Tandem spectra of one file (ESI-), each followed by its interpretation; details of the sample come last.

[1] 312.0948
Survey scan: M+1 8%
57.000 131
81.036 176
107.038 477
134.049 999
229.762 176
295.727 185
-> Best ion formula, uncertain: C11H14N5O6-. It comes off at 24.0 min. Collision energy 53.
Chance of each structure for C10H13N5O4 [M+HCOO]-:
Adenosine, Nc1ncnc2c1ncn2C1OC(CO)C(O)C1O 0.30
other 0.70
Assigned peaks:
134.049 C7H6N2O-•
107.038 C6H5NO-•

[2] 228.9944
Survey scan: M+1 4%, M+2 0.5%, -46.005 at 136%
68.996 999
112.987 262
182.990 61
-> Best ion formula, uncertain: C4H3F6O4-. It comes off at 24.0 min. Collision energy 53.
Assigned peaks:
182.990 C3HF6O2- (CH2O2 lost)
68.996 CF3-

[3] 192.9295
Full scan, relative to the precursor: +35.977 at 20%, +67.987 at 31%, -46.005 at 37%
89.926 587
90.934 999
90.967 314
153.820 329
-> Reads as inorganic or metal-containing ion. It comes off at 24.0 min. Collision energy 53.

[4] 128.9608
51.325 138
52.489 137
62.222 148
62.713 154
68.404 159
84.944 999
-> Reads as inorganic or metal-containing ion. A better scan would help confirm this. The spectrum may be mixed. It comes off at 24.1 min. Collision energy 53.

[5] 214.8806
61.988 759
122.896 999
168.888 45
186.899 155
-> Reads as inorganic or metal-containing ion. It comes off at 24.1 min. Collision energy 53.

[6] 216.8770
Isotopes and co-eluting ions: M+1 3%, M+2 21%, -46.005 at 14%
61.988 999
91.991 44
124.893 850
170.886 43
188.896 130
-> Reads as inorganic or metal-containing ion. It comes off at 24.1 min. Collision energy 53.

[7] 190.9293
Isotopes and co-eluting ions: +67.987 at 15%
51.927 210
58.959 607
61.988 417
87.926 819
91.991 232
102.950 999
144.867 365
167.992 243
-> Reads as inorganic or metal-containing ion. It comes off at 24.2 min. Collision energy 53.

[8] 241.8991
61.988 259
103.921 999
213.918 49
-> Reads as inorganic or metal-containing ion. It comes off at 24.3 min. Collision energy 53.

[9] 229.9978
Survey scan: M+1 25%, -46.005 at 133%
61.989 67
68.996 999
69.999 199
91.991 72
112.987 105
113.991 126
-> Best ion formula, uncertain: C4H3F6O4-. The selected precursor is its M+1 isotope peak. It comes off at 24.5 min. Collision energy 53.

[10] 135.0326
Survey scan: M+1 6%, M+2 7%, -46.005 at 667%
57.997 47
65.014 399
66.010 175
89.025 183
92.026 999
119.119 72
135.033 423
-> Neutral losses: HNCO to 92.026. It comes off at 24.5 min. Collision energy 53.

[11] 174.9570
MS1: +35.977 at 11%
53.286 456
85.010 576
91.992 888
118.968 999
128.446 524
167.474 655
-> Reads as inorganic or metal-containing ion. A better scan would help confirm this. It comes off at 24.5 min. Collision energy 53.

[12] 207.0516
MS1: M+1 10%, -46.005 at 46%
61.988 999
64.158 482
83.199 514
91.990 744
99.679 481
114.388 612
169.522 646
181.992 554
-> Best ion formula, uncertain: C7H11O7-. A better scan would help confirm this. Some main peaks are unassigned, so the spectrum may be mixed. It comes off at 24.5 min. Collision energy 53.

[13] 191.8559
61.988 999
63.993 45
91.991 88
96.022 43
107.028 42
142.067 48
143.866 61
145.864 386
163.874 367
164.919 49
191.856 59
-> Reads as inorganic or metal-containing ion. It comes off at 24.6 min. Collision energy 53.

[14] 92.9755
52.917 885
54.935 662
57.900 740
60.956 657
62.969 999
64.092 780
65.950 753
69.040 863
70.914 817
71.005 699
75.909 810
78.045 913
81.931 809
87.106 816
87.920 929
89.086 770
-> Reads as inorganic or metal-containing ion. The spectrum may be mixed. It comes off at 24.6 min. Collision energy 53.

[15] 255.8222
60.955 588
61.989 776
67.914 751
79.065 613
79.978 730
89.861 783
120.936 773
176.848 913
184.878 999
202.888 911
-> Reads as inorganic or metal-containing ion. It comes off at 24.7 min. Collision energy 53.

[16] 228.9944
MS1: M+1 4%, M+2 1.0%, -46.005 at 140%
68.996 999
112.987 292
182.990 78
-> Best ion formula, uncertain: C4H3F6O4-. It comes off at 24.8 min. Collision energy 53.
Assigned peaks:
182.990 C3HF6O2- (CH2O2 lost)
68.996 CF3-

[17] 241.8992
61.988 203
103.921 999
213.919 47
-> Reads as inorganic or metal-containing ion. It comes off at 24.8 min. Collision energy 53.

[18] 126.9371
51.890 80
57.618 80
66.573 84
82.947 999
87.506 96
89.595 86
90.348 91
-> Reads as inorganic or metal-containing ion. A better scan would help confirm this. It comes off at 24.8 min. Collision energy 53.

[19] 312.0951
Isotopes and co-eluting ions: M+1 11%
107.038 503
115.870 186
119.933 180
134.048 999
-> Best ion formula, uncertain: C11H14N5O6-. It comes off at 24.8 min. Collision energy 53.
Chance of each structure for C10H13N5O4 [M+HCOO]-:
Adenosine, Nc1ncnc2c1ncn2C1OC(CO)C(O)C1O 0.30
other 0.70
Assigned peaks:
134.048 C7H6N2O-•
107.038 C6H5NO-•

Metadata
Sample origin: Mus musculus
Acquired on: Thermo Q Exactive Orbitrap
Preparation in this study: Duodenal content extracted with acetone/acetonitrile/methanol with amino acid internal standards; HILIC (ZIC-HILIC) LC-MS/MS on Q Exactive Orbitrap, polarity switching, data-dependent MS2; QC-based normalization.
Sample metadata: dose: 3 µg per mouse; time: 4 h after injection; material: duodenum intestinal content; treatment: intracerebroventricular leptin; treatment group: Leptin
Project: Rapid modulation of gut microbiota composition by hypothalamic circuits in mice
